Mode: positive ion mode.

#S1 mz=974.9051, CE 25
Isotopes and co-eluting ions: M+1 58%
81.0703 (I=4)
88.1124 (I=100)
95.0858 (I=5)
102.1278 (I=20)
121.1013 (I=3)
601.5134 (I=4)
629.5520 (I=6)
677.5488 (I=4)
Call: Ion formula probably C62H120NO6+. (p = 0.86). Retention 17.4 min.
Fragment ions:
81.0703: C6H9+
95.0858: C7H11+

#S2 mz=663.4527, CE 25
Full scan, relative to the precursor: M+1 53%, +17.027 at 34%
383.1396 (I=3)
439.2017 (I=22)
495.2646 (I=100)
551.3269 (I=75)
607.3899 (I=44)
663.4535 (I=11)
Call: The ion is C42H64O4P+. Retention 17.4 min.

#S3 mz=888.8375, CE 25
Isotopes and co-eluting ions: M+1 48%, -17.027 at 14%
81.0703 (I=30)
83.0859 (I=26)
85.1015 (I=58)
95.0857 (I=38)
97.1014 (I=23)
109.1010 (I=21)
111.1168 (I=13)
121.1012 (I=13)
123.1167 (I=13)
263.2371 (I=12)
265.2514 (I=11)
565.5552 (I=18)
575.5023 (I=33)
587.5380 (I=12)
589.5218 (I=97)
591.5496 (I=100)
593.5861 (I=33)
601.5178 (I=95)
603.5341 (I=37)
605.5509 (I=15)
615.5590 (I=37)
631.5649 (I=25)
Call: Ion formula probably C57H110NO5+. (p = 0.59). Retention 17.4 min.
Fragment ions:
81.0703: C6H9+
83.0859: C6H11+
85.1015: C6H13+
95.0857: C7H11+
97.1014: C7H13+
109.1010: C8H13+
111.1168: C8H15+
121.1012: C9H13+
123.1167: C9H15+
263.2371: C18H31O+
565.5552: C37H73O3+
575.5023: C37H67O4+
589.5218: C38H69O4+
593.5861: C39H77O3+
603.5341: C39H71O4+
605.5509: C39H73O4+
615.5590: C40H73NO3+•
631.5649: C41H75O4+

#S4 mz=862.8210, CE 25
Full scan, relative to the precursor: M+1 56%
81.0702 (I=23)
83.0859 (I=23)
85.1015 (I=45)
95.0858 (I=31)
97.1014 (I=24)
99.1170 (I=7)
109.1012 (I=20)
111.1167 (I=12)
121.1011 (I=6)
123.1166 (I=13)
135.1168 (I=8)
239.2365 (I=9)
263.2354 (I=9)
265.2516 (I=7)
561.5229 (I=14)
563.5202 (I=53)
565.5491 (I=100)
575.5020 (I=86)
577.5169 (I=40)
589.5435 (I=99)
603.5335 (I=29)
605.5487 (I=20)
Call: The ion is C55H108NO5+. Retention 17.4 min.

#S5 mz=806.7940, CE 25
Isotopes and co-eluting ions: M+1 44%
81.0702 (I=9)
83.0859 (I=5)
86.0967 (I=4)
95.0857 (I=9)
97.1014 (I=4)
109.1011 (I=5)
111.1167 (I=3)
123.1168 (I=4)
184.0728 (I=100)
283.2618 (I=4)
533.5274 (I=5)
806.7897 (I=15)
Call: Small ions: 109.1011 C8H13+, 95.0857 C7H11+, 81.0702 C6H9+. Retention 17.4 min.

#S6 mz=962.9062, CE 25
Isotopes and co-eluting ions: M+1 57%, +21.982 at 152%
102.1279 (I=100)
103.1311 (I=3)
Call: Ion formula probably C61H120NO6+. (p = 0.85). Retention 17.4 min.

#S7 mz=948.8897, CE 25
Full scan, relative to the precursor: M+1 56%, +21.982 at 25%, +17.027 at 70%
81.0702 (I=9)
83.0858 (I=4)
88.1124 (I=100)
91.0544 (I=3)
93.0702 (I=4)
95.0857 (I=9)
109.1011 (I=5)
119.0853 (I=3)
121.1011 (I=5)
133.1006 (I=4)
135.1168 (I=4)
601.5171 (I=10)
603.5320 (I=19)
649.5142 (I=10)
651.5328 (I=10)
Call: Ion formula probably C60H118NO6+. This scan alone may not settle the call. (p = 0.70). Retention 17.4 min.
Fragment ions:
81.0702: C6H9+
93.0702: C7H9+
95.0857: C7H11+
109.1011: C8H13+
121.1011: C9H13+
135.1168: C10H15+

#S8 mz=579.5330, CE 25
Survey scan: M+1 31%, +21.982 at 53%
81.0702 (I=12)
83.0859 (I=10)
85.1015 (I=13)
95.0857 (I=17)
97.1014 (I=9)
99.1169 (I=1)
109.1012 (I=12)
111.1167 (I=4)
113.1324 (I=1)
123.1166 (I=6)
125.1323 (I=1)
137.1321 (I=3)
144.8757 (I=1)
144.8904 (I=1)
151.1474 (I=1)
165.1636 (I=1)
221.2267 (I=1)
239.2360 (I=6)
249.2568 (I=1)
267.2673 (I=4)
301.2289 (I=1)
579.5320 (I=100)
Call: Candidate ion formulas, none certain: C37H71O4+, score 0.88. If right, neutral C37H70O4, [M+H]+. Under C37H71O4+: main product ions: 165.1636 C12H21+, 137.1321 C10H17+, 125.1323 C9H17+, 123.1166 C9H15+, 113.1324 C8H17+, 111.1167 C8H15+, 109.1012 C8H13+, 99.1169 C7H15+, 97.1014 C7H13+, 95.0857 C7H11+, 85.1015 C6H13+, 83.0859 C6H11+, 81.0702 C6H9+. Retention 17.4 min.

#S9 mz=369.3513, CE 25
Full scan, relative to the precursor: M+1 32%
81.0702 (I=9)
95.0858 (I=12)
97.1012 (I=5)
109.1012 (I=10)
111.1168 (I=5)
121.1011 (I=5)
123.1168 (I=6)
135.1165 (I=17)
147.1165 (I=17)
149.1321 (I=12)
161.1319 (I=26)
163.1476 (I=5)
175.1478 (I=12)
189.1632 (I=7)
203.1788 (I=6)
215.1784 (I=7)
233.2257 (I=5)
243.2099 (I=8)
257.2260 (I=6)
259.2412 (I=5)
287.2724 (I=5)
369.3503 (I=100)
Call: Tentatively Cholesterol, CC(C)CCCC(C)C1CCC2C3CC=C4CC(O)CCC4(C)C3CCC12C or a related isomer (C27H46O, [M+H-H2O]+). Likely class: Steroids and steroid derivatives. (p = 0.61). Retention 17.4 min.
Fragment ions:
81.0702: C6H9+
95.0858: C7H11+
97.1012: C7H13+
109.1012: C8H13+
111.1168: C8H15+
121.1011: C9H13+
123.1168: C9H15+
135.1165: C10H15+
147.1165: C11H15+
149.1321: C11H17+
161.1319: C12H17+
163.1476: C12H19+
175.1478: C13H19+ (loss of C14H26)
189.1632: C14H21+ (loss of C13H24)
257.2260: C19H29+ (loss of C8H16)
369.3503: precursor
Ranked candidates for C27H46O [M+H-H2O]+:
Cholesterol, CC(C)CCCC(C)C1CCC2C3CC=C4CC(O)CCC4(C)C3CCC12C 0.43
something else 0.57

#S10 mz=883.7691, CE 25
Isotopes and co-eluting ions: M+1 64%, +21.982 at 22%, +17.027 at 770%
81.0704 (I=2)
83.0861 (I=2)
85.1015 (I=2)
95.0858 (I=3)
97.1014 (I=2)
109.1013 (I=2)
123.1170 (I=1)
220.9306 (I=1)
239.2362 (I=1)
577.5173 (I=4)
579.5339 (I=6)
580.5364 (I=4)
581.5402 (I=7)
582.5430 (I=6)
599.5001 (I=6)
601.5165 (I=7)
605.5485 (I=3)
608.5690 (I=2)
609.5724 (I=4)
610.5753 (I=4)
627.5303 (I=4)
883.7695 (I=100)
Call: The ion is C55H104NaO6+. (p = 0.98). Retention 17.4 min.
Fragment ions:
81.0704: C6H9+
83.0861: C6H11+
85.1015: C6H13+
95.0858: C7H11+
97.1014: C7H13+
109.1013: C8H13+
123.1170: C9H15+
577.5173: C35H70NaO4+
599.5001: C37H68NaO4+
601.5165: C37H70NaO4+
605.5485: C37H74NaO4+
883.7695: precursor

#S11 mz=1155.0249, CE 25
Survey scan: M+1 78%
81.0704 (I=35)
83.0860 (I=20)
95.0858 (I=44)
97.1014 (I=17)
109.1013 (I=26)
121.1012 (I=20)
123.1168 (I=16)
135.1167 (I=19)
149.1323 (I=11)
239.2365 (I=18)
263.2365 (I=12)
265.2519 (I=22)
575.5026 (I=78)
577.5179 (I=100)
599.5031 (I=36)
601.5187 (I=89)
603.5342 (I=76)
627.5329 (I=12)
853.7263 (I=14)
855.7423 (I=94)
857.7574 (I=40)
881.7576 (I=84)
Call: The ion is C73H136NO8+. (p = 0.96). Retention 17.5 min.
Fragment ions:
81.0704: C6H9+
83.0860: C6H11+
95.0858: C7H11+
97.1014: C7H13+
109.1013: C8H13+
121.1012: C9H13+
123.1168: C9H15+
135.1167: C10H15+
149.1323: C11H17+
239.2365: C16H31O+
263.2365: C18H31O+
853.7263: C55H97O6+
855.7423: C55H99O6+
857.7574: C55H101O6+
881.7576: C57H101O6+

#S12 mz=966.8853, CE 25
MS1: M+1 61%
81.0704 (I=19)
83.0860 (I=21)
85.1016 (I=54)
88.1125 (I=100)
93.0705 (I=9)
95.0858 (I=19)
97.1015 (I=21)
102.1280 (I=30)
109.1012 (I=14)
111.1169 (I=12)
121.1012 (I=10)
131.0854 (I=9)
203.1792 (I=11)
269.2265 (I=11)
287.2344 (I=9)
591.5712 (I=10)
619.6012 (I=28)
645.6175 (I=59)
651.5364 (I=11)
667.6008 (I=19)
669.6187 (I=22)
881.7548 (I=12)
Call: Ion formula probably C63H116NO5+. Another ion of the same compound would help confirm this. (p = 0.74). Retention 17.5 min.
Fragment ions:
81.0704: C6H9+
83.0860: C6H11+
85.1016: C6H13+
88.1125: C5H14N+
93.0705: C7H9+
95.0858: C7H11+
97.1015: C7H13+
102.1280: C6H16N+
109.1012: C8H13+
111.1169: C8H15+
121.1012: C9H13+
131.0854: C10H11+
203.1792: C15H23+
269.2265: C20H29+
591.5712: C39H75O3+
619.6012: C41H79O3+
645.6175: C43H81O3+
667.6008: C45H79O3+
669.6187: C45H81O3+

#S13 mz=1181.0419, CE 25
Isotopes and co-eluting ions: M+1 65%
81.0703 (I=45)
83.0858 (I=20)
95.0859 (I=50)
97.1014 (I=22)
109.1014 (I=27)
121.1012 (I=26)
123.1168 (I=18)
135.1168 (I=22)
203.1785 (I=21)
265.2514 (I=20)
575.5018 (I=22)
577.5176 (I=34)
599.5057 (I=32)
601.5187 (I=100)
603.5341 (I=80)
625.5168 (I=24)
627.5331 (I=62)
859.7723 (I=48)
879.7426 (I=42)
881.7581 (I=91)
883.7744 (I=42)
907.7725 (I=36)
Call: Likely formula C75H134O8 ([M+NH4]+, ion C75H138NO8+). (p = 0.79). Retention 17.5 min.
Fragment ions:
81.0703: C6H9+
83.0858: C6H11+
95.0859: C7H11+
97.1014: C7H13+
109.1014: C8H13+
121.1012: C9H13+
123.1168: C9H15+
135.1168: C10H15+
879.7426: C57H99O6+
881.7581: C57H101O6+
883.7744: C57H103O6+
Ranked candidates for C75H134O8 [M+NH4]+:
CCCCCC=CCC=CCCCCCCCC(=O)OC(CCCCCCCCCCC)CCCCCC(=O)OCC(COC(=O)CCCCCCCC=CCCCCCCCC)OC(=O)CCCCCCCC=CCC=CCCCCC (in silico) 0.14
something else 0.86

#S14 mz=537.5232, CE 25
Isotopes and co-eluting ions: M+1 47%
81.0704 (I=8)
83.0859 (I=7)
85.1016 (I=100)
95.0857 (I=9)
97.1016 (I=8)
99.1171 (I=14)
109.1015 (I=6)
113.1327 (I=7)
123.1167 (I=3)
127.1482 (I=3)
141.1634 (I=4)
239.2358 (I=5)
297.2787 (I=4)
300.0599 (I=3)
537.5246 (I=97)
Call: Candidate ion formulas, none certain: C35H69O3+, score 0.88. If right, neutral C35H68O3, [M+H]+. Under C35H69O3+: assigned ions: 297.2787 C19H37O2+, 113.1327 C8H17+, 109.1015 C8H13+, 99.1171 C7H15+, 97.1016 C7H13+, 95.0857 C7H11+, 85.1016 C6H13+, 83.0859 C6H11+, 81.0704 C6H9+. Retention 17.5 min.

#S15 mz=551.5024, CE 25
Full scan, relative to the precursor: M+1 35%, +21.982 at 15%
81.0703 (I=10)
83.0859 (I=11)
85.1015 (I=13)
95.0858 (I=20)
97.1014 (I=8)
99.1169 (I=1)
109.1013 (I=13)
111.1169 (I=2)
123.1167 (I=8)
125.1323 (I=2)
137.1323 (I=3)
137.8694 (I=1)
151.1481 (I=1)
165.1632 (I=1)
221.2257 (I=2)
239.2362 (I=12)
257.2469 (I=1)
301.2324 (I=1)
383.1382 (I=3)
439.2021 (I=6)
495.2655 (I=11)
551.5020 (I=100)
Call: The ion is C35H67O4+. (p = 1.00). Retention 17.5 min.
Fragment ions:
81.0703: C6H9+
83.0859: C6H11+
85.1015: C6H13+
95.0858: C7H11+
97.1014: C7H13+
99.1169: C7H15+
109.1013: C8H13+
111.1169: C8H15+
123.1167: C9H15+
125.1323: C9H17+
137.1323: C10H17+
151.1481: C11H19+
165.1632: C12H21+
257.2469: C16H33O2+
551.5020: precursor

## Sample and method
Organism or sample type: Mus musculus
Acquired on: Thermo Q Exactive Plus Orbitrap
Genotype: wild type
Method: positive mode, reversed phase C18
Treatment: 24 h fasting, no NAC
Material: liver
This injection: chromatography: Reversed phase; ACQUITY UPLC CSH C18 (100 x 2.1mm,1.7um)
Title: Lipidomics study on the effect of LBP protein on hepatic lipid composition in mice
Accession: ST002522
